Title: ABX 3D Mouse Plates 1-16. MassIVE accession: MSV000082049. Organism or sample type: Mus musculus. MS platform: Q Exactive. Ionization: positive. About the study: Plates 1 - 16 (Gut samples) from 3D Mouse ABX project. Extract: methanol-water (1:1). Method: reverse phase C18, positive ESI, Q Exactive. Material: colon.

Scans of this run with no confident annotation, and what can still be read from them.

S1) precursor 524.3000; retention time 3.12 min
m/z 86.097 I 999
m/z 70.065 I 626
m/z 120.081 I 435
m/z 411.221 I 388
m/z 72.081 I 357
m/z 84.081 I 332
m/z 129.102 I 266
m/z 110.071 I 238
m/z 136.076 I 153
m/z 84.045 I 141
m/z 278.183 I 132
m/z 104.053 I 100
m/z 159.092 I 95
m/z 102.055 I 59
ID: By mass alone: 136.076 C8H10NO+, 120.081 C8H10N+, 110.071 C5H8N3+, 86.097 C5H12N+, 84.081 C5H10N+, 84.045 C4H6NO+, 72.081 C4H10N+, 70.065 C4H8N+.

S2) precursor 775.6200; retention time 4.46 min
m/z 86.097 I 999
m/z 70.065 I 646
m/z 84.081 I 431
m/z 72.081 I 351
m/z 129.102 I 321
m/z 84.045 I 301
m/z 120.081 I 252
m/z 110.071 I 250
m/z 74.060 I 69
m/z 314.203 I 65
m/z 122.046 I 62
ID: By mass alone: 120.081 C8H10N+, 110.071 C5H8N3+, 86.097 C5H12N+, 84.081 C5H10N+, 84.045 C4H6NO+, 74.060 C3H8NO+, 72.081 C4H10N+, 70.065 C4H8N+.

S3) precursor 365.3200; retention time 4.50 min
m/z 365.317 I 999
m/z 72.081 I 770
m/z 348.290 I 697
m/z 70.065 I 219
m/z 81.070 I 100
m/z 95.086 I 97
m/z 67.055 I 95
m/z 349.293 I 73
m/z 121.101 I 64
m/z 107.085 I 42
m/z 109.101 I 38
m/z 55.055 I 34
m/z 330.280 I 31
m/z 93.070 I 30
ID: By mass alone: 121.101 C9H13+, 107.085 C8H11+, 95.086 C7H11+, 81.070 C6H9+, 72.081 C4H10N+, 70.065 C4H8N+, 67.055 C5H7+.

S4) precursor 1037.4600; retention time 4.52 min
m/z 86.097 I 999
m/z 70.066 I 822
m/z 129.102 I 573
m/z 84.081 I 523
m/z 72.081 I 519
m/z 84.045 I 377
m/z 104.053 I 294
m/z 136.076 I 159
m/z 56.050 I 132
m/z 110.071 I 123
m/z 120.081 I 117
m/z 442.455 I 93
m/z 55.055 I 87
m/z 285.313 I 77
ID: By mass alone: 136.076 C8H10NO+, 110.071 C5H8N3+, 86.097 C5H12N+, 84.081 C5H10N+, 84.045 C4H6NO+, 72.081 C4H10N+, 70.066 C4H8N+, 56.050 C3H6N+.

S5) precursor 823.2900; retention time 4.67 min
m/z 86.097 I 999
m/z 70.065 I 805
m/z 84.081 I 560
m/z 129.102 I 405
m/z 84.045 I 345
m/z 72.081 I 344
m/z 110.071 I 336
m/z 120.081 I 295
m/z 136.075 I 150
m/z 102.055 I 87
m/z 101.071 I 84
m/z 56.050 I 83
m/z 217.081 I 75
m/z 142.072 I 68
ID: By mass alone: 120.081 C8H10N+, 110.071 C5H8N3+, 102.055 C4H8NO2+, 86.097 C5H12N+, 84.081 C5H10N+, 84.045 C4H6NO+, 72.081 C4H10N+, 70.065 C4H8N+.

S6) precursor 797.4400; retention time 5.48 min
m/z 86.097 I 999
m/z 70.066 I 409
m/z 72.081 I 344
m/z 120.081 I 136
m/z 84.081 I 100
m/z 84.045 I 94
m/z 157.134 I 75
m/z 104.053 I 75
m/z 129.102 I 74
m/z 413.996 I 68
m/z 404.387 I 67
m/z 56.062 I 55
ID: By mass alone: 157.134 C8H17N2O+, 120.081 C8H10N+, 86.097 C5H12N+, 84.081 C5H10N+, 84.045 C4H6NO+, 72.081 C4H10N+, 70.066 C4H8N+.
